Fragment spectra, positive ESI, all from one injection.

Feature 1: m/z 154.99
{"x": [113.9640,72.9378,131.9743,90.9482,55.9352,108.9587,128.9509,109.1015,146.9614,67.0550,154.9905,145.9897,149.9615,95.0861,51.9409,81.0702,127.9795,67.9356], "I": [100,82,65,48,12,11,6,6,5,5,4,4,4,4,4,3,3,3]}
Likely inorganic or metal-containing ion. It comes off at 2.8 min.

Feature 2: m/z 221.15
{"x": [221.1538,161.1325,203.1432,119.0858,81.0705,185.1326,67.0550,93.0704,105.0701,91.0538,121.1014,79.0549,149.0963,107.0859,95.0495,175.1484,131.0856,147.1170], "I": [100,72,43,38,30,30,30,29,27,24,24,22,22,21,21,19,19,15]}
Small ions: 81.0705 C6H9+. Formula: undetermined. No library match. It comes off at 2.8 min.

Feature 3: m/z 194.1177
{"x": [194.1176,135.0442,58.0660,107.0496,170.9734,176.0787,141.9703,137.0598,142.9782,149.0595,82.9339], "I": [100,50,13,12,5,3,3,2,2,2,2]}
Small ions: 107.0496 C7H7O+. Formula: undetermined. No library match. It comes off at 2.9 min.

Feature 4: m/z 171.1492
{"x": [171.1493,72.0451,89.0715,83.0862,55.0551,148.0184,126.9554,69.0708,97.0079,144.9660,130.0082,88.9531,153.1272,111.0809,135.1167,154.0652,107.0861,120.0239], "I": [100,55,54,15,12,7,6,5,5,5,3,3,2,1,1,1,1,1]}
Small ions: 89.0715 C3H9N2O+, 83.0862 C6H11+. Formula: undetermined. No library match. It comes off at 2.8 min.

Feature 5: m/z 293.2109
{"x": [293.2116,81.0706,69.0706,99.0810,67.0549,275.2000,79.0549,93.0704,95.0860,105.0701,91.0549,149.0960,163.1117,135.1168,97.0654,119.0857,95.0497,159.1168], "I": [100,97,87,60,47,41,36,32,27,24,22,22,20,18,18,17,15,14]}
Small ions: 163.1117 C11H15O+, 159.1168 C12H15+, 149.0960 C10H13O+, 135.1168 C10H15+, 119.0857 C9H11+, 105.0701 C8H9+, 99.0810 C6H11O+, 97.0654 C6H9O+, 95.0860 C7H11+, 95.0497 C6H7O+, 93.0704 C7H9+, 79.0549 C6H7+. Formula: undetermined. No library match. It comes off at 2.8 min.

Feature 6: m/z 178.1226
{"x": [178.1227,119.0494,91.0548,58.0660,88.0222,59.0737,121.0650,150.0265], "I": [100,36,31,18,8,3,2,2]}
Small ions: 121.0650 C8H9O+, 91.0548 C7H7+. Commonly read as 91.0548 (benzyl or tropylium), though other structures fit. Formula: undetermined. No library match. It comes off at 2.9 min.

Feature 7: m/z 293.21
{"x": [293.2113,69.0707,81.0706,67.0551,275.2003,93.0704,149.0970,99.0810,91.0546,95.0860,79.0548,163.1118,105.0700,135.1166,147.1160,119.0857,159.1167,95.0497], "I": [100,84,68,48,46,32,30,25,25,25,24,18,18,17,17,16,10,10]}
Small ions: 163.1118 C11H15O+, 159.1167 C12H15+, 119.0857 C9H11+, 105.0700 C8H9+, 99.0810 C6H11O+, 95.0860 C7H11+, 95.0497 C6H7O+, 93.0704 C7H9+, 91.0546 C7H7+, 79.0548 C6H7+. Commonly read as 91.0546 (benzyl or tropylium), though other structures fit. Formula: undetermined. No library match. It comes off at 2.9 min.

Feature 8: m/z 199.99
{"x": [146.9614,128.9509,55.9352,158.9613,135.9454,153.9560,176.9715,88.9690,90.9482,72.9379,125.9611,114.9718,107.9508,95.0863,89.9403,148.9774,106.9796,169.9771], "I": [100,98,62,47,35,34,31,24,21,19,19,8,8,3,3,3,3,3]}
Likely inorganic or metal-containing ion. It comes off at 2.8 min.

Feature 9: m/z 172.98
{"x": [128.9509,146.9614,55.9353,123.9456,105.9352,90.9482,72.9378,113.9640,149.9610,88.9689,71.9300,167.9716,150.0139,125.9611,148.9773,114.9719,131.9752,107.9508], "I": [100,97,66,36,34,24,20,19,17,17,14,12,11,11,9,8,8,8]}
Likely inorganic or metal-containing ion. It comes off at 2.9 min.

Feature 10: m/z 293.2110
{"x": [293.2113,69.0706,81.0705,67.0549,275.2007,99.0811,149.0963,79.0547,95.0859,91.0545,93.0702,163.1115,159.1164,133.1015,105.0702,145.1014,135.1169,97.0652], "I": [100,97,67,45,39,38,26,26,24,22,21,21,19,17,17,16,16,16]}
Small ions: 149.0963 C10H13O+, 145.1014 C11H13+, 135.1169 C10H15+, 133.1015 C10H13+, 105.0702 C8H9+, 99.0811 C6H11O+, 97.0652 C6H9O+, 95.0859 C7H11+, 93.0702 C7H9+, 91.0545 C7H7+, 81.0705 C6H9+, 79.0547 C6H7+. Commonly read as 91.0545 (benzyl or tropylium), though other structures fit. Formula: undetermined. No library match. It comes off at 2.8 min.

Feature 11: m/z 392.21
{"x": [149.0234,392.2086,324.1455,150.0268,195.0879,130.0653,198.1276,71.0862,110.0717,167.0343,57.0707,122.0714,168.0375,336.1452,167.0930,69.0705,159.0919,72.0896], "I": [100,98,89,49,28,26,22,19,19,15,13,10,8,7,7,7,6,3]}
Small ions: 167.0930 C7H11N4O+, 159.0919 C10H11N2+, 130.0653 C9H8N+, 122.0714 C6H8N3+, 110.0717 C5H8N3+. Commonly read as 130.0653 (indole methylene), 110.0717 (histidine immonium), though other structures fit. Formula: undetermined. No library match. It comes off at 2.8 min.

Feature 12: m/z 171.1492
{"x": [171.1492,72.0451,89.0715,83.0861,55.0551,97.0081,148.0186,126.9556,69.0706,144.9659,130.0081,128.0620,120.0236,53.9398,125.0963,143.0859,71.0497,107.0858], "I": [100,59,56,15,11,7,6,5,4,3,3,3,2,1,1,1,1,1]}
Small ions: 89.0715 C3H9N2O+, 83.0861 C6H11+. Formula: undetermined. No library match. It comes off at 2.9 min.

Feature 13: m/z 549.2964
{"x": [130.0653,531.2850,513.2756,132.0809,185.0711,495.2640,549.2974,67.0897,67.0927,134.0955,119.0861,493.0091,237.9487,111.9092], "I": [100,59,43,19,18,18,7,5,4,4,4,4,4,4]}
Small ions: 132.0809 C9H10N+, 130.0653 C9H8N+. Commonly read as 130.0653 (indole methylene), though other structures fit. Formula: undetermined. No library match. It comes off at 2.8 min.

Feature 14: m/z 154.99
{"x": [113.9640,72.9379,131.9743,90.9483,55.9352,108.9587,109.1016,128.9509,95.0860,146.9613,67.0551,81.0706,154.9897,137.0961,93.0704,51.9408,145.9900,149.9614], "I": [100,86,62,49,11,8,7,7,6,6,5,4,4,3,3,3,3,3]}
Likely inorganic or metal-containing ion. It comes off at 2.8 min.

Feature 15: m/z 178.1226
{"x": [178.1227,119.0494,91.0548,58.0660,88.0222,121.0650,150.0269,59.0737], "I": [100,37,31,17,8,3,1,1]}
Small ions: 121.0650 C8H9O+, 91.0548 C7H7+. Commonly read as 91.0548 (benzyl or tropylium), though other structures fit. Formula: undetermined. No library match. It comes off at 2.8 min.

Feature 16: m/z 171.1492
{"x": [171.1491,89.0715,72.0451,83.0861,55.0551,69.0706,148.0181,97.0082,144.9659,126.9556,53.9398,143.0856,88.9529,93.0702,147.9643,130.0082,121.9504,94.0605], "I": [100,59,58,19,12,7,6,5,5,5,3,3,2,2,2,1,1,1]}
Small ions: 89.0715 C3H9N2O+, 83.0861 C6H11+. Formula: undetermined. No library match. It comes off at 2.8 min.

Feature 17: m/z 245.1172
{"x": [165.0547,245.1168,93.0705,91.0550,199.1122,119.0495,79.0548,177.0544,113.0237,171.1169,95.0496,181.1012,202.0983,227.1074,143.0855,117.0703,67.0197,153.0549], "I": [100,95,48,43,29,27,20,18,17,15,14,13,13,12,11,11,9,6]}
Small ions: 171.1169 C13H15+, 153.0549 C8H9O3+, 143.0855 C11H11+, 117.0703 C9H9+, 113.0237 C5H5O3+, 95.0496 C6H7O+, 93.0705 C7H9+, 79.0548 C6H7+. Formula: undetermined. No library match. It comes off at 2.9 min.

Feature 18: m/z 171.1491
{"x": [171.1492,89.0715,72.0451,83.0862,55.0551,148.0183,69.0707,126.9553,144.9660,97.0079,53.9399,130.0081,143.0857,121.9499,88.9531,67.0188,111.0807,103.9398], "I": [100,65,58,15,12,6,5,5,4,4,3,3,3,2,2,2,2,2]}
Small ions: 89.0715 C3H9N2O+, 83.0862 C6H11+. Formula: undetermined. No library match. It comes off at 2.8 min.

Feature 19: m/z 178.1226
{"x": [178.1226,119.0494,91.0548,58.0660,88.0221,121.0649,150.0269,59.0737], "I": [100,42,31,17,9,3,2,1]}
Small ions: 121.0649 C8H9O+, 91.0548 C7H7+. Commonly read as 91.0548 (benzyl or tropylium), though other structures fit. Formula: undetermined. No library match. It comes off at 2.8 min.

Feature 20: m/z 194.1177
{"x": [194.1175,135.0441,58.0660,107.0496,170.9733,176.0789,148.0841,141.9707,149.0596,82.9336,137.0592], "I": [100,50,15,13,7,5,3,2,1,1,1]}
Small ions: 107.0496 C7H7O+. Formula: undetermined. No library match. It comes off at 2.8 min.

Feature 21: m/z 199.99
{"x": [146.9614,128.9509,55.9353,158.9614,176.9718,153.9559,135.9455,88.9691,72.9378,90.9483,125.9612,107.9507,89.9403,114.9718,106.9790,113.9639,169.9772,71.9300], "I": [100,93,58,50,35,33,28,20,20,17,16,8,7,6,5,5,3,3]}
Likely inorganic or metal-containing ion. It comes off at 2.9 min.

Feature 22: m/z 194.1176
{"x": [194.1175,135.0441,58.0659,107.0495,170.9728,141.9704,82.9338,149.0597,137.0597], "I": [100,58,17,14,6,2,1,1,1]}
Small ions: 107.0495 C7H7O+. Formula: undetermined. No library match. It comes off at 2.8 min.

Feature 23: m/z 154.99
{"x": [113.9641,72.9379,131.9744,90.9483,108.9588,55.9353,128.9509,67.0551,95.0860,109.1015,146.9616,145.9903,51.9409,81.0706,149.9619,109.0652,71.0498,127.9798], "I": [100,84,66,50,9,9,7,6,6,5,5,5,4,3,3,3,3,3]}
Likely inorganic or metal-containing ion. It comes off at 2.9 min.

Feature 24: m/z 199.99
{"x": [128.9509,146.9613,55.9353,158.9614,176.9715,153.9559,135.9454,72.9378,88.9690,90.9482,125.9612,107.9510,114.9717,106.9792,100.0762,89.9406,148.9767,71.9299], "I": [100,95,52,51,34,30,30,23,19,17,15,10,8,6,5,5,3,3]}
Likely inorganic or metal-containing ion. It comes off at 2.9 min.

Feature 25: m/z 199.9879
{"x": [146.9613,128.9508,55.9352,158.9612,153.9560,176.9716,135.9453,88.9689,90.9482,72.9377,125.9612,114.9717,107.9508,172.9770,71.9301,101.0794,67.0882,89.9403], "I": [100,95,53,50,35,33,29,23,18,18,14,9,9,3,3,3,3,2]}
Likely inorganic or metal-containing ion. It comes off at 2.8 min.

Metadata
Sample origin: Penicillium expansum
Mass spectrometer: Q Exactive Plus
Preparation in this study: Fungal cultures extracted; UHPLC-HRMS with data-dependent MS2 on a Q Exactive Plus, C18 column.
Method: UHPLC-HRMS ddMS2 C18 Q Exactive Plus
Data set: environmental fungi dataset 01
Accession: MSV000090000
